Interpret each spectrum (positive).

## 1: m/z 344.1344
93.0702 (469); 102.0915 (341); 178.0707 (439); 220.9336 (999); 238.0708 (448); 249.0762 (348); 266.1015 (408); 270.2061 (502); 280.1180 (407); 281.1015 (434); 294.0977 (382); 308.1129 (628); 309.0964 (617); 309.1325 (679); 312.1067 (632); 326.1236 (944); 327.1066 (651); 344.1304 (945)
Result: Tentative composition C15H22NO8+. This scan alone may not settle the call. It comes off at 210 s.

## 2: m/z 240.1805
59.0499 (447) <C3H7O+>; 103.0757 (999) <C5H11O2+ (piece *CCOCCOC)>; 147.1016 (231) <C7H15O3+ (piece *CCOCCOCCOC)>; 151.0388 (50); 156.1021 (95) <C8H14NO2+ (loss of C2H12O3)>; 166.1590 (118); 180.0658 (70); 180.1020 (69); 194.0811 (52); 208.0606 (77); 208.0964 (60); 215.7499 (309); 222.0753 (85); 222.1123 (135); 223.1539 (238) <C10H23O5+ (loss of NH3)>
Result: [M+NH4]+ of C10H22O5, probably Tetraglyme, COCCOCCOCCOCCOC. Confidence 0.88. It comes off at 211 s.
Candidates for C10H22O5 [M+NH4]+, with the chance of each: Tetraglyme, COCCOCCOCCOCCOC: 0.88; not listed: 0.12

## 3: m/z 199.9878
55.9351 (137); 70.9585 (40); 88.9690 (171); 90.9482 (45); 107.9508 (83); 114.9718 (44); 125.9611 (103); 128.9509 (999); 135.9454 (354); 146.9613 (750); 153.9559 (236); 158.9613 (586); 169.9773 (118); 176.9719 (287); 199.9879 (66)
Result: Likely inorganic or metal-containing ion. Confidence 0.80. It comes off at 212 s.

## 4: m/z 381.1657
154.0862 (98) <C8H12NO2+>; 182.0809 (111) <C9H12NO3+>; 213.0911 (81) <C14H13O2+>; 215.8531 (436); 229.0855 (81) <C14H13O3+>; 257.1168 (81); 271.0952 (99); 299.1258 (106); 303.1335 (105); 317.1020 (83) <C17H17O6+ (loss of CH8N2O)>; 321.1443 (86) <C16H21N2O5+ (loss of C2H4O2)>; 335.1588 (87); 345.1334 (107); 349.1047 (151); 349.1402 (222) <C17H21N2O6+ (loss of CH4O)>; 363.1175 (316); 363.1538 (311); 381.1653 (999) <precursor>
Result: Ion C18H25N2O7+, likely [M+H]+ of C18H24N2O7; structure open. Confidence 0.82. It comes off at 213 s.

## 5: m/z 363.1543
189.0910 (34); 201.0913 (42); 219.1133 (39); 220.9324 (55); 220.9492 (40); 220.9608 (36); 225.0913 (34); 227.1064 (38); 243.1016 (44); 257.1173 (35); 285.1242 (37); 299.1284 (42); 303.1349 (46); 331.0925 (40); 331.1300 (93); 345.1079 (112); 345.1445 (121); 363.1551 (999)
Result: Likely metal adduct ion. Confidence 0.62. It comes off at 213 s.

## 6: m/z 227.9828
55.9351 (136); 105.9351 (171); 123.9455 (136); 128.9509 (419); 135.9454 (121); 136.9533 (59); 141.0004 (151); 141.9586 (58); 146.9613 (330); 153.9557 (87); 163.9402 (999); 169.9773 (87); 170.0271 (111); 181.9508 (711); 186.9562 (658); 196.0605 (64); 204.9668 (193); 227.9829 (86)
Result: Likely inorganic or metal-containing ion. Confidence 0.80. It comes off at 214 s.

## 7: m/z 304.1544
82.0656 (56) <C5H8N+>; 105.0337 (31) <C7H5O+>; 113.0598 (25) <C6H9O2+>; 182.1176 (591) <C10H16NO2+>; 244.0961 (34); 269.1010 (39); 272.1125 (24); 272.1276 (42); 286.1068 (34); 286.1432 (42); 287.1124 (24); 304.1534 (999) <precursor>
Result: [M+H]+ of C17H21NO4; probably Cocaine, COC(=O)C1C(OC(=O)c2ccccc2)CC2CCC1N2C or a near isomer. Class: Benzene and substituted derivatives. Confidence 0.83. It comes off at 214 s.
Candidates for C17H21NO4 [M+H]+, with the chance of each: Cocaine, COC(=O)C1C(OC(=O)c2ccccc2)CC2CCC1N2C: 0.41; not listed: 0.59

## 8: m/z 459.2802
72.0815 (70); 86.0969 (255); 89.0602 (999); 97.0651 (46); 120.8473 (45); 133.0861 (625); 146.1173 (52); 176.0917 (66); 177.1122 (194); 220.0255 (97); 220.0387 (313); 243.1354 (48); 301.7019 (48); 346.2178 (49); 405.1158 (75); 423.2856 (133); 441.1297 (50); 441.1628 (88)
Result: By mass alone: 133.0861 C6H13O3+, 89.0602 C4H9O2+, 86.0969 C5H12N+. No confident formula. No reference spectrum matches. It comes off at 215 s.

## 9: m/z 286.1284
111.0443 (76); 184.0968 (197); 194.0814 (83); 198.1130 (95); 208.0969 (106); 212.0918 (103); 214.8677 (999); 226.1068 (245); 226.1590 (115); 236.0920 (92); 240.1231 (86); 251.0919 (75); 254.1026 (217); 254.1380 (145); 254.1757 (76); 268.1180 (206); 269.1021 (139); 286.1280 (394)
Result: Tentative composition C13H20NO6+. It comes off at 216 s.

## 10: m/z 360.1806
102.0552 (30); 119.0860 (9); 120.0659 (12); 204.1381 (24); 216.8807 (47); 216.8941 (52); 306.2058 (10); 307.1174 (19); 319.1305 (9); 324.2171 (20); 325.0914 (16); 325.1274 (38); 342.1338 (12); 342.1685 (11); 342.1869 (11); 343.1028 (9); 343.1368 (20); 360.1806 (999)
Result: Tentative composition C20H26NO5+. Another ion of the same compound would help confirm this. It comes off at 217 s.

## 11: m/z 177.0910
55.9352 (96); 91.0548 (109) <C7H7+ (loss of C4H6O2)>; 93.0704 (180) <C7H9+ (loss of C4H4O2)>; 95.0497 (104) <C6H7O+ (loss of C5H6O)>; 117.0702 (144) <C9H9+ (loss of C2H4O2)>; 121.0651 (94) <C8H9O+ (loss of C3H4O)>; 128.9510 (397); 131.0857 (247) <C10H11+ (loss of CH2O2)>; 135.0806 (376) <C9H11O+ (loss of C2H2O)>; 135.9454 (202); 146.9614 (447); 149.0962 (221) <C10H13O+ (loss of CO)>; 153.9559 (161); 158.9615 (119); 159.0806 (177) <C11H11O+ (loss of H2O)>; 160.0757 (116); 169.9774 (109); 177.0911 (999) <precursor>
Result: Ion formula C11H13O2+; adduct and structure open. Confidence 0.99. It comes off at 219 s.

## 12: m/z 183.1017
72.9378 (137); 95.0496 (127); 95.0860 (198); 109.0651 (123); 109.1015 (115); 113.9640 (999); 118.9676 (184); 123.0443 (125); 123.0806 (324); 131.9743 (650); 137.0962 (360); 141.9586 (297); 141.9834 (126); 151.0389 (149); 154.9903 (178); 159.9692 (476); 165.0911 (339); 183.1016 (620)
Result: Ion C10H15O3+, likely [M+H]+ of C10H14O3; structure open. Some main peaks are unassigned, so the spectrum may be mixed. It comes off at 219 s.

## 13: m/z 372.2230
59.0499 (155) <C3H7O+>; 89.0603 (319) <C4H9O2+ (piece *CCOCCO)>; 117.0549 (999) <C5H9O3+>; 133.0860 (223) <C6H13O3+ (piece *CCOCCOCCO)>; 161.0809 (113) <C7H13O4+>; 177.1122 (62) <C8H17O4+ (piece *CCOCCOCCOCCO)>; 355.1961 (266) <C15H31O9+ (loss of NH3)>; 372.2186 (75)
Result: [M+NH4]+ of C15H30O9, probably COC(=O)COCCOCCOCCOCCOCCOCCO. Confidence 0.73. It comes off at 220 s.
Candidates for C15H30O9 [M+NH4]+, with the chance of each: COC(=O)COCCOCCOCCOCCOCCOCCO: 0.73; O=C(O)CCOCCOCCOCCOCCOCCOCCO: 0.05; not listed: 0.22

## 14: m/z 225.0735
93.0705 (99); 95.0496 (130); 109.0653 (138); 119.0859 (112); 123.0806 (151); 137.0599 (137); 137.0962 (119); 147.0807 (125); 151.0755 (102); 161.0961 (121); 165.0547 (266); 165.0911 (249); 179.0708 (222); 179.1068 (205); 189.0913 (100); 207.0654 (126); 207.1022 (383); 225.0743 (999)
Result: Tentative composition C9H14NaO5+. It comes off at 221 s.

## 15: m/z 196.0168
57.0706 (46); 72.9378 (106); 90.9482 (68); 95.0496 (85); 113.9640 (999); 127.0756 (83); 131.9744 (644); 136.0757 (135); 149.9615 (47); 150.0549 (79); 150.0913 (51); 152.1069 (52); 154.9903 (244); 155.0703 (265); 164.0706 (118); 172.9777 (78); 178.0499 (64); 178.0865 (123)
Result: Likely inorganic or metal-containing ion. Confidence 0.80. It comes off at 221 s.

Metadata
Source given for the study: environmental samples
Sample: material: marine dissolved organic matter, PPL extract; method: laboratory 8; extract: PPL solid-phase extraction
Dataset: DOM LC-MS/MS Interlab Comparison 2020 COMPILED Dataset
